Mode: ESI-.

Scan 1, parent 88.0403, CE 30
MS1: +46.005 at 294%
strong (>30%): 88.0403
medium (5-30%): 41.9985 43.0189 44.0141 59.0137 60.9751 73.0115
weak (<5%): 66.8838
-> Mass differences fit CH3NO to 43.0189, C2H6O to 41.9985. By mass alone: 59.0137 C2H3O2-, 43.0189 C2H3O-. No confident formula. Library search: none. tR 9.0 min.

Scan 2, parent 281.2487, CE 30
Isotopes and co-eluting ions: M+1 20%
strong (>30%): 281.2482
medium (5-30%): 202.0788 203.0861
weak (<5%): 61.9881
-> Ion formula probably C18H33O2-. tR 9.0 min.

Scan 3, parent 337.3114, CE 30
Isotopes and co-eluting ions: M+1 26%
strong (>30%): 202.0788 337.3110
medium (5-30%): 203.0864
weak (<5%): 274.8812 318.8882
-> The ion is C22H41O2-. tR 9.0 min.

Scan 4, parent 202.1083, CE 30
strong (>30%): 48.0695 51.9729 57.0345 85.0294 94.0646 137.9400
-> The ion is C9H16NO4-. The spectrum may be mixed. tR 9.0 min.

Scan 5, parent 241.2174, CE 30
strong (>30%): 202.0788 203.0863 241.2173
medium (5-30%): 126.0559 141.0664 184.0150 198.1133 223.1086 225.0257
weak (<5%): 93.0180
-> Ion formula probably C15H29O2-. Much of the strong signal is not assigned to this ion. The spectrum may be mixed. tR 9.0 min.

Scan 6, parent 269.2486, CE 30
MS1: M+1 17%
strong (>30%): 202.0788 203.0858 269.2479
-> Ion formula probably C17H33O2-. Much of the strong signal is not assigned to this ion. tR 9.0 min.

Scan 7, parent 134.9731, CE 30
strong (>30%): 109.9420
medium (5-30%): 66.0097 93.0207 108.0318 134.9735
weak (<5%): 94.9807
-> Likely inorganic or metal-containing ion. tR 9.0 min.

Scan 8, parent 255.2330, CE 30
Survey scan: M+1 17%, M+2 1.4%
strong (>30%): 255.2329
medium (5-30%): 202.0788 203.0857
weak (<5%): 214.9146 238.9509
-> Likely formula C16H32O2 ([M-H]-, ion C16H31O2-). tR 9.1 min.

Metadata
Instrument: Thermo Orbitrap Exploris 120
Preparation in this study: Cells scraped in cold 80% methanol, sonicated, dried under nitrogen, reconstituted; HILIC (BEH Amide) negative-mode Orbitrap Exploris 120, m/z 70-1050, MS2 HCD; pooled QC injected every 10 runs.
Run type: pooled QC
This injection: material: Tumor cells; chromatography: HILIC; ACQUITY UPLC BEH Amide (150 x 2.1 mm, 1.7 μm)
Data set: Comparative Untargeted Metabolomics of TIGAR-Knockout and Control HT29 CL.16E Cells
